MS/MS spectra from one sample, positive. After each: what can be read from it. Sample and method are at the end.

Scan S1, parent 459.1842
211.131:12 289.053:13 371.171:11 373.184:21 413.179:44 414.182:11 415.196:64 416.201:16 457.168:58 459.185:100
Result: Likely formula C19H32O11 ([M+Na]+, ion C19H32NaO11+). RT 3.5 min.
Assigned peaks: 211.131: C10H20NaO3+; 289.053: C9H14NaO9+ loss of C10H18O2; 371.171: C18H27O8+ loss of CH5NaO3; 373.184: C16H30NaO8+ loss of C3H2O3; 413.179: C18H30NaO9+ loss of CH2O2; 415.196: C18H32NaO9+ loss of CO2; 459.185: precursor

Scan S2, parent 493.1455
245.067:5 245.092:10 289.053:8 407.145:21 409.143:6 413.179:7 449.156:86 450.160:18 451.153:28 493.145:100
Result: Precursor loses CO2 to 449.156, C3H2O3 to 407.145. RT 3.9 min.

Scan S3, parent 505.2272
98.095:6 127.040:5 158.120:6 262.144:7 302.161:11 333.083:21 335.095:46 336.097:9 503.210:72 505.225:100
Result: Likely formula C21H38O12 ([M+Na]+, ion C21H38NaO12+). RT 3.2 min.

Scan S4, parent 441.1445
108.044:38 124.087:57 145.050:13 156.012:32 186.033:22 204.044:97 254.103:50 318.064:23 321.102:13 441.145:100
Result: Likely Cc1cc(C)nc(NS(=O)(=O)c2ccc(NC3OC(CO)C(O)C(O)C3O)cc2)n1 (C18H24N4O7S, [M+H]+). Likely class: Benzene and substituted derivatives. RT 1.1 min.
Assigned peaks: 108.044: C6H6NO+; 124.087: C6H10N3+ (*Nc1nc(C)cc(C)n1); 156.012: C6H6NO2S+; 254.103: C12H16NO5+ (*c1ccc(NC2OC(CO)C(O)C(O)C2O)cc1); 318.064: C12H16NO7S+ (*S(=O)(=O)c1ccc(NC2OC(CO)C(O)C(O)C2O)cc1); 321.102: C14H17N4O3S+ loss of C4H8O4; 441.145: precursor
Ranked candidates for C18H24N4O7S [M+H]+: 76% Cc1cc(C)nc(NS(=O)(=O)c2ccc(NC3OC(CO)C(O)C(O)C3O)cc2)n1; 24% none of these

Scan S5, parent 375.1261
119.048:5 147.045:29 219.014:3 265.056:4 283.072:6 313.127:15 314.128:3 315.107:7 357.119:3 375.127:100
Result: Likely formula C14H24O10 ([M+Na]+, ion C14H24NaO10+). This scan alone may not settle the call. RT 1.2 min.
Assigned peaks: 147.045: C9H7O2+; 219.014: C7H7O8+ loss of C7H17NaO2; 265.056: C9H13O9+ loss of C5H11NaO; 313.127: C13H22NaO7+ loss of CH2O3; 315.107: C14H19O8+ loss of H5NaO2; 375.127: precursor
Ranked candidates for C14H24O10 [M+Na]+: 33% CCOC1OC(COC(=O)CC(C)(O)CC(=O)O)C(O)C(O)C1O; 8% CCOC1OC(CO)C(OC(=O)CC(C)(O)CC(=O)O)C(O)C1O; 59% none of these

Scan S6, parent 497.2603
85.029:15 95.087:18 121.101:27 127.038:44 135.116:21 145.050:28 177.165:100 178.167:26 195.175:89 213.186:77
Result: Tentative composition C22H41O12+. RT 3.8 min.

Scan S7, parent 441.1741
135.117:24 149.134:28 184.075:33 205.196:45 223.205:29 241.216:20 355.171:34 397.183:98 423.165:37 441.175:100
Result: Precursor loses CO2 to 397.183. Small ions: 135.117 C10H15+. RT 4.0 min.

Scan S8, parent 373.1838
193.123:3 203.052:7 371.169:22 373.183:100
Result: Ion formula C16H30NaO8+; adduct and structure open. This scan alone may not settle the call. RT 2.9 min.

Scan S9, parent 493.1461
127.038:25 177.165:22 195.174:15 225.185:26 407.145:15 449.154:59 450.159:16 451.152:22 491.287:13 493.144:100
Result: Precursor loses C3H2O3 to 407.145. RT 3.8 min.

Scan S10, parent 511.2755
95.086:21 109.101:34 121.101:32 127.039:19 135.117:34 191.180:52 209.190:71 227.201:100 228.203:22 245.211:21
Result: Small ions: 135.117 C10H15+, 127.039 C6H7O3+, 121.101 C9H13+, 109.101 C8H13+, 95.086 C7H11+. RT 4.0 min.

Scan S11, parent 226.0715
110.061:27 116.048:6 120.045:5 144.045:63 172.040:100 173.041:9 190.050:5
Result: Likely formula C10H11NO5 ([M+H]+, ion C10H12NO5+). RT 1.8 min.
Assigned peaks: 110.061: C6H8NO+ loss of C4H4O4; 120.045: C7H6NO+ loss of C3H6O4; 144.045: C9H6NO+ loss of CH6O4; 172.040: C10H6NO2+ loss of 3 H2O; 190.050: C10H8NO3+ loss of 2 H2O
Ranked candidates for C10H11NO5 [M+H]+: 9% O=C(O)CC(O)C(=O)Nc1ccccc1O (in silico); 7% 4-(2,3-dihydroxyphenyl)imino-3-hydroxybutanoic acid, O=C(O)CC(O)C=Nc1cccc(O)c1O; 6% 4-amino-4-deoxychorismic acid, C=C(OC1C=C(C(=O)O)C=CC1N)C(=O)O; 78% none of these

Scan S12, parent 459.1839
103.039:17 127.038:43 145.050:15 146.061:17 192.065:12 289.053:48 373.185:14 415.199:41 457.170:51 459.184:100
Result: Ion formula C19H32NaO11+; adduct and structure open. This scan alone may not settle the call. RT 3.4 min.

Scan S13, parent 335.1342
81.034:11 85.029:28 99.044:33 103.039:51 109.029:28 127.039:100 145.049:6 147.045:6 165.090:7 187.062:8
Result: Likely formula C14H22O9 ([M+H]+, ion C14H23O9+). RT 1.2 min.
Assigned peaks: 81.034: C5H5O+; 85.029: C4H5O2+; 99.044: C5H7O2+; 103.039: C4H7O3+; 109.029: C6H5O2+; 127.039: C6H7O3+; 145.049: C6H9O4+ loss of C8H14O5; 147.045: C9H7O2+ loss of C5H16O7

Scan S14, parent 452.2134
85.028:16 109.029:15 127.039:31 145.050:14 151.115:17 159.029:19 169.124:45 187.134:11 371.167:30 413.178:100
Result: Likely formula C19H30O11 ([M+NH4]+, ion C19H34NO11+). RT 3.6 min.

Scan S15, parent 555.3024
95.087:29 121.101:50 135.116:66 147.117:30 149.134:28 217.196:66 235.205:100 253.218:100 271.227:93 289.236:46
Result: Small ions: 147.117 C11H15+, 121.101 C9H13+. RT 3.8 min.

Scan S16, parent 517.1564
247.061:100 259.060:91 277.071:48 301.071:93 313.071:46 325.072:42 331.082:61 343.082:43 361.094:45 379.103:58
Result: Likely formula C22H28O14 ([M+H]+, ion C22H29O14+). RT 0.9 min.

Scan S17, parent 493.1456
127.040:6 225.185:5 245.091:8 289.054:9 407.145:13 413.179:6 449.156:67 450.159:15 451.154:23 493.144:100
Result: Precursor loses CO2 to 449.156, C3H2O3 to 407.145. Small ions: 127.040 C6H7O3+. RT 3.8 min.

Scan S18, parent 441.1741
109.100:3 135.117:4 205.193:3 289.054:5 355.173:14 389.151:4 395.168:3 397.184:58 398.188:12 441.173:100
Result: Likely formula C19H30O10 ([M+Na]+, ion C19H30NaO10+). RT 4.1 min.
Assigned peaks: 135.117: C10H15+; 289.054: C9H14NaO9+ loss of C10H16O; 355.173: C16H28NaO7+ loss of C3H2O3; 395.168: C18H28NaO8+ loss of CH2O2; 397.184: C18H30NaO8+ loss of CO2; 441.173: precursor

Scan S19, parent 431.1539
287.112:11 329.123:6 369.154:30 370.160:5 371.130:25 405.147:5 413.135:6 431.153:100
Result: Likely formula C17H28O11 ([M+Na]+, ion C17H28NaO11+). RT 2.2 min.

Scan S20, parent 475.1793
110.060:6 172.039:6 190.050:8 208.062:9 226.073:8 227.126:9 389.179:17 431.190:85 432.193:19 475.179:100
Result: Likely formula C19H32O12 ([M+Na]+, ion C19H32NaO12+). RT 3.3 min.
Assigned peaks: 227.126: C10H20NaO4+; 389.179: C16H30NaO9+ loss of C3H2O3; 431.190: C18H32NaO10+ loss of CO2; 475.179: precursor

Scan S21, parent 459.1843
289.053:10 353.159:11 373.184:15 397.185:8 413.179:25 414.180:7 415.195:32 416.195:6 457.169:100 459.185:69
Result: Tentative composition C19H32NaO11+. This scan alone may not settle the call. RT 3.5 min.

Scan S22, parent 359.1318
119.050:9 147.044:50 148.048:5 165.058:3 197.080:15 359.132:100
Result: Unassigned. RT 1.1 min.

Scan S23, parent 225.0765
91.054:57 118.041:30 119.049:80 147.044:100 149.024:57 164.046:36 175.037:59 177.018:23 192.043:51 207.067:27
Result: [M+H]+ of C11H12O5; probably Sinapic acid, COc1cc(C=CC(=O)O)cc(OC)c1O or a near isomer. Likely class: Cinnamic acids and derivatives. RT 3.1 min.
Assigned peaks: 91.054: C7H7+ loss of C4H6O5; 118.041: C8H6O+•; 119.049: C8H7O+ loss of C3H6O4; 147.044: C9H7O2+ loss of C2H6O3; 149.024: C8H5O3+ loss of C3H8O2; 177.018: C9H5O4+ loss of C2H8O; 192.043: C10H8O4+•
Ranked candidates for C11H12O5 [M+H]+: 48% Sinapic acid, COc1cc(C=CC(=O)O)cc(OC)c1O; 8% 3-(3-hydroxy-4,5-dimethoxyphenyl)prop-2-enoic acid, COc1cc(C=CC(=O)O)cc(O)c1OC; 44% none of these

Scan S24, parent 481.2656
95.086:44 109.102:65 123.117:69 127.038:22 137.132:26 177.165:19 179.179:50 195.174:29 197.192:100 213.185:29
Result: Ion formula C22H41O11+; adduct and structure open. RT 4.2 min.
Assigned peaks: 95.086: C7H11+; 109.102: C8H13+; 123.117: C9H15+; 127.038: C6H7O3+; 137.132: C10H17+; 179.179: C13H23+; 195.174: C13H23O+; 213.185: C13H25O2+

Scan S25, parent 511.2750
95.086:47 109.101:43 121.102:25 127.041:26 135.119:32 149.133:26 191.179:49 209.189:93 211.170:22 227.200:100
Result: Small ions: 109.101 C8H13+, 95.086 C7H11+. RT 3.9 min.

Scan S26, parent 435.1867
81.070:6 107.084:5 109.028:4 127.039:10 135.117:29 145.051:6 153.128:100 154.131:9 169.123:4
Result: Tentative composition C19H31O11+. This ion alone may not settle the call. RT 3.3 min.
Assigned peaks: 81.070: C6H9+; 109.028: C6H5O2+; 127.039: C6H7O3+; 135.117: C10H15+; 153.128: C10H17O+; 169.123: C10H17O2+

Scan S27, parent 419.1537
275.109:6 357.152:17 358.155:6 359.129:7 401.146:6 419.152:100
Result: Ion formula C16H28NaO11+; adduct and structure open. This ion alone may not settle the call. RT 2.4 min.

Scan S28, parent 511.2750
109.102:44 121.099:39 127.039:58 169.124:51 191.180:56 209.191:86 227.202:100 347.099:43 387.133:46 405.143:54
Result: Small ions: 127.039 C6H7O3+, 109.102 C8H13+. RT 3.9 min.

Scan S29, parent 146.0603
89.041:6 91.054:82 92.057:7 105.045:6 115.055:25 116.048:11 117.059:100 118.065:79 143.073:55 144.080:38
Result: Ion formula C9H8NO+; adduct and structure open. May be an in-source fragment. RT 1.0 min.

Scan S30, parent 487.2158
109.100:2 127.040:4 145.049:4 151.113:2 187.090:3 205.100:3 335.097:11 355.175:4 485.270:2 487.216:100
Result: Ion formula C21H36NaO11+; adduct and structure open. This scan alone may not settle the call. RT 3.9 min.

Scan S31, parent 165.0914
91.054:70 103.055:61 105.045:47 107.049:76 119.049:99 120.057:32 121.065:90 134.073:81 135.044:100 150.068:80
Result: Likely formula C10H12O2 ([M+H]+, ion C10H13O2+). RT 1.0 min.
Assigned peaks: 91.054: C7H7+ loss of C3H6O2; 103.055: C8H7+ loss of C2H6O2; 107.049: C7H7O+ loss of C3H6O; 119.049: C8H7O+ loss of C2H6O; 120.057: C8H8O+•; 121.065: C8H9O+ loss of C2H4O; 134.073: C9H10O+•; 135.044: C8H7O2+ loss of C2H6; 150.068: C9H10O2+•
Ranked candidates for C10H12O2 [M+H]+: 40% 3,4-Dimethoxystyrene, C=Cc1ccc(OC)c(OC)c1; 7% 2,3-dimethoxy-5,6-dimethylidenecyclohexa-1,3-diene, C=c1cc(OC)c(OC)cc1=C; 53% none of these

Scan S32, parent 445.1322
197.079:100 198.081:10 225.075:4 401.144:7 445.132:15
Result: Tentative composition C17H26NaO12+. RT 2.9 min.
Assigned peaks: 197.079: C8H14NaO4+; 225.075: C11H13O5+; 445.132: precursor

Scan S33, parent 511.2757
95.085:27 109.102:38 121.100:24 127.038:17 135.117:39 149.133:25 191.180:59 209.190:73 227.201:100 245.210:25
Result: Small ions: 149.133 C11H17+, 135.117 C10H15+, 109.102 C8H13+, 95.085 C7H11+. RT 3.9 min.

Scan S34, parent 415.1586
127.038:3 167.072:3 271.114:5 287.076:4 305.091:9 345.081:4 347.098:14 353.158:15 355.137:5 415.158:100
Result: Likely formula C17H28O10 ([M+Na]+, ion C17H28NaO10+). RT 3.7 min.

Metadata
Source given for the study: food metagenome
Instrument: maXis
Extract: ethanol-water
Method: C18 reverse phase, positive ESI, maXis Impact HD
Material: food
Study: GFOP - Food - Plate1-26;28
Tags: Food, Global FoodOmics, GFOP, Beverage
MassIVE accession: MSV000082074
